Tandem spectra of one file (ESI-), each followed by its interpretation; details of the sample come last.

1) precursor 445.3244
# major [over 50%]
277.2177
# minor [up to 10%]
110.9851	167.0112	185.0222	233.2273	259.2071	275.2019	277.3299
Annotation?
Formula candidates: C28H46O2P-, score 0.08. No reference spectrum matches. The spectrum may be mixed. RT = 7.4 min CE 30.

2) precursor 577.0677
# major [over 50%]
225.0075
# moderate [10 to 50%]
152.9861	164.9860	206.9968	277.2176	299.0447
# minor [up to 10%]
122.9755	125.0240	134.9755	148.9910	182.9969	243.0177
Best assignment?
By mass alone: 125.0240 C6H5O3-. Formula candidates: C25H21O14S-, score 0.12. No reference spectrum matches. The spectrum may be mixed. RT = 6.9 min CE 30.

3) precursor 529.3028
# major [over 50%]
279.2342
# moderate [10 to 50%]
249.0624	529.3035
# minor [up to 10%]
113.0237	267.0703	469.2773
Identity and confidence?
Ion formula C27H45O10-; adduct and structure open. This scan alone may not settle the call. RT = 6.9 min CE 30.

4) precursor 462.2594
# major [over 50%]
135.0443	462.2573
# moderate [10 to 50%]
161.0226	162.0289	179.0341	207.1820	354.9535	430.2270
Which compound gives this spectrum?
Ion formula probably C26H37O7-. The selected precursor is its M+1 isotope peak. RT = 6.0 min CE 30.

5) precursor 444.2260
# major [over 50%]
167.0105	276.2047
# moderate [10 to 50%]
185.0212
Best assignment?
Ion formula probably C22H36O7P-. The selected precursor is its M+1 isotope peak. RT = 7.3 min CE 30.

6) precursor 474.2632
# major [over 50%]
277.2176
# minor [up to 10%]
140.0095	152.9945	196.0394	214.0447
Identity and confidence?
A weak lead: LPE 18:3, C23H42NO7P, [M-H]-. (p = 0.51). RT = 6.5 min CE 30.
Peaks:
  277.2176: C18H29O2-

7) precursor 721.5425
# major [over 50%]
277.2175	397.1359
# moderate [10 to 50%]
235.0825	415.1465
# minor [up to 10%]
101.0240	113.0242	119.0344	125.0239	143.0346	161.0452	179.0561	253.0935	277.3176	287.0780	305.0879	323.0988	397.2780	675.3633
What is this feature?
By mass alone: 125.0239 C6H5O3-, 101.0240 C4H5O3-. No formula scored well. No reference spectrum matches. The spectrum may be mixed. RT = 6.2 min CE 30.

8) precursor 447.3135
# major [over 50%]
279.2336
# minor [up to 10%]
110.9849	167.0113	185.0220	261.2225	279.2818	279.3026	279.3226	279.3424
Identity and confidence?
Formula candidates: C27H43O5-, score 0.56. The first would be C27H44O5 as [M-H]-. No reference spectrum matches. The spectrum may be mixed. RT = 7.9 min CE 30.

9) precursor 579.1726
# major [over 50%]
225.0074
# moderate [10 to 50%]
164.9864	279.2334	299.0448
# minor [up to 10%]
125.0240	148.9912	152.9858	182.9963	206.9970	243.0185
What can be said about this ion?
By mass alone: 125.0240 C6H5O3-. Formula candidates: C31H31O9S-, score 0.09. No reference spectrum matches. The spectrum may be mixed. RT = 7.2 min CE 30.

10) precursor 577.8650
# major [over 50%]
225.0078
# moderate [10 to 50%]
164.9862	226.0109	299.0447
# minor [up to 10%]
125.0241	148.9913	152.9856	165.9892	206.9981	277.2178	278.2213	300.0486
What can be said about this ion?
Likely multiply charged ion. This ion alone may not settle the call. (p = 0.90) The spectrum may be mixed. RT = 6.9 min CE 30.

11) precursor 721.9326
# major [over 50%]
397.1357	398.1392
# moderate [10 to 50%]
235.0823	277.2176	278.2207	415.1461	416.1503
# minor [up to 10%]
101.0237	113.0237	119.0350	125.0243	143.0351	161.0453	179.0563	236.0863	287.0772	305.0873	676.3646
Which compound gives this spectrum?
By mass alone: 161.0453 C6H9O5-, 125.0243 C6H5O3-, 119.0350 C4H7O4-. No formula scored well. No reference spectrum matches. The spectrum may be mixed. RT = 6.3 min CE 30.

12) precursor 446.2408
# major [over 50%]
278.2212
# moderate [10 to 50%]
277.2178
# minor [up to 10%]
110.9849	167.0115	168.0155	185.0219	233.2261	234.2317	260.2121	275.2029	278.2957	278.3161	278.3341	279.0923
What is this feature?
Ion formula C22H38O7P-; adduct and structure open. The selected precursor is its M+1 isotope peak. RT = 7.7 min CE 30.

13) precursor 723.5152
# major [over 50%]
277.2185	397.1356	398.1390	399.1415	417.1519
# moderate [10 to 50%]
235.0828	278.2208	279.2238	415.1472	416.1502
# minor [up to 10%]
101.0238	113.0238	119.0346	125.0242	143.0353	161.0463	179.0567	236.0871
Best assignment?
By mass alone: 161.0463 C7H5N4O-, 143.0353 C6H7O4-, 125.0242 C6H5O3-, 101.0238 C4H5O3-. No formula scored well. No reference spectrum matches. The spectrum may be mixed. RT = 6.3 min CE 30.

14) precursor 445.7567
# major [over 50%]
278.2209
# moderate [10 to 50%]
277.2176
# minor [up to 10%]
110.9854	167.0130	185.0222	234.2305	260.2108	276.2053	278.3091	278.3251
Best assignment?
Likely multiply charged ion. This ion alone may not settle the call. (p = 0.90) The spectrum may be mixed. RT = 7.4 min CE 30.

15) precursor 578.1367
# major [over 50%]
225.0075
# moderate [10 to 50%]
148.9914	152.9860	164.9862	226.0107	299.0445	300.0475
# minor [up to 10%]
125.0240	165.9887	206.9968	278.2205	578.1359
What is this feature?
By mass alone: 125.0240 C6H5O3-. No formula scored well. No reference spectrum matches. The spectrum may be mixed. RT = 7.0 min CE 30.

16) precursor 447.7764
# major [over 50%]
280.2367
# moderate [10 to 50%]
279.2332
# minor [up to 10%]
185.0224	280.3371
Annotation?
Likely multiply charged ion. This ion alone may not settle the call. (p = 0.90) The spectrum may be mixed. RT = 7.9 min CE 30.

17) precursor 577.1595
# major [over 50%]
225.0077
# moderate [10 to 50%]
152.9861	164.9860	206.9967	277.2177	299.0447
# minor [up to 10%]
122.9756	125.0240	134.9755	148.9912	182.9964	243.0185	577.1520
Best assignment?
Formula candidates: C24H33O14S-, score 0.53. The first would be C24H34O14S as [M-H]-. If C24H33O14S-: main product ions: 299.0447 C9H15O9S-, 277.2177 C18H29O2-, 243.0185 C6H11O8S-, 225.0077 C6H9O7S-, 206.9967 C6H7O6S-, 182.9964 C4H7O6S-, 164.9860 C4H5O5S-, 152.9861 C3H5O5S-, 148.9912 C4H5O4S-, 125.0240 C6H5O3-. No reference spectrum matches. The spectrum may be mixed. RT = 6.8 min CE 30.

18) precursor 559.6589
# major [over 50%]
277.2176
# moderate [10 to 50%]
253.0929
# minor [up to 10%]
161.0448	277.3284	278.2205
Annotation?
Likely multiply charged ion. This ion alone may not settle the call. (p = 0.90) The spectrum may be mixed. RT = 6.6 min CE 30.

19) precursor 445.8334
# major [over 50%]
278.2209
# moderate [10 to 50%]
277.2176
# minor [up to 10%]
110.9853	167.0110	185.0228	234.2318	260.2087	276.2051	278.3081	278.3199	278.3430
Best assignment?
Likely multiply charged ion. This ion alone may not settle the call. (p = 0.90) The spectrum may be mixed. RT = 7.4 min CE 30.

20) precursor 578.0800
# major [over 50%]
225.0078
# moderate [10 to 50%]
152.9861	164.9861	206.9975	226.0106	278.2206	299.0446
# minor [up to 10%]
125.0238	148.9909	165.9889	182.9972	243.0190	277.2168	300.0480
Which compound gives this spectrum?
Formula candidates: C16H26N3O16P2-, score 0.47. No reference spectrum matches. The spectrum may be mixed. RT = 6.8 min CE 30.

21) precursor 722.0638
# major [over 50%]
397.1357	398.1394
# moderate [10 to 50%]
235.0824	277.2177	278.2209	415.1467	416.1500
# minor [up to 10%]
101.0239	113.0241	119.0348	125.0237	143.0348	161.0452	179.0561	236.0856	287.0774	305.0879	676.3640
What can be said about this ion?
By mass alone: 161.0452 C6H9O5-, 143.0348 C6H7O4-, 119.0348 C4H7O4-, 101.0239 C4H5O3-. No formula scored well. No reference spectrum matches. The spectrum may be mixed. RT = 6.2 min CE 30.

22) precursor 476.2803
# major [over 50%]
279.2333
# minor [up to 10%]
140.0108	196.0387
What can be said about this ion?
C23H43NO7P-; most likely C23H44NO7P as [M-H]-. No structure assigned. (p = 1.00). RT = 6.8 min CE 30.
Peaks:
  279.2333: C18H31O2-
  196.0387: C5H11NO5P-

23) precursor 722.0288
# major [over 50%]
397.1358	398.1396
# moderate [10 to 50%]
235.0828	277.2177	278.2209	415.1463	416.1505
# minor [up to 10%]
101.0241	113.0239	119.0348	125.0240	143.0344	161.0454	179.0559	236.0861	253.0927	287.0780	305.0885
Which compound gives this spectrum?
By mass alone: 161.0454 C6H9O5-, 125.0240 C6H5O3-, 113.0239 C5H5O3-, 101.0241 C4H5O3-. No formula scored well. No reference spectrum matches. The spectrum may be mixed. RT = 6.2 min CE 30.

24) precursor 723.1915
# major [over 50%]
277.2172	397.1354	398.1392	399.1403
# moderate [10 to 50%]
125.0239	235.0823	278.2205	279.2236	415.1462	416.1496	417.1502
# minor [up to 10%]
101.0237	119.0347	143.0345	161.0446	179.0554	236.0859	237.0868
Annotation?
By mass alone: 125.0239 C6H5O3-, 119.0347 C4H7O4-. No formula scored well. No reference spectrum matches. The spectrum may be mixed. RT = 6.2 min CE 30.

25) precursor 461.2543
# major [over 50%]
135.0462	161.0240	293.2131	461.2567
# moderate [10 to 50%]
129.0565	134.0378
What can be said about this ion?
Ion formula C26H37O7-; adduct and structure open. This scan alone may not settle the call. RT = 6.0 min CE 30.

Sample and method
Sample origin: Ipomoea batatas
Acquired on: Shimadzu LCMS-9030
Preparation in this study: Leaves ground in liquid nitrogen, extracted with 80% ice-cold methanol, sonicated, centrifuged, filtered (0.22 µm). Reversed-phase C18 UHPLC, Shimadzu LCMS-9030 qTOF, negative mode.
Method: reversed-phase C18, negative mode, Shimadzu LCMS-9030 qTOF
Extract: 80% methanol
Material: leaves
Strain: Bellevue
Run details: sample source: leaves Biological Replication
Title: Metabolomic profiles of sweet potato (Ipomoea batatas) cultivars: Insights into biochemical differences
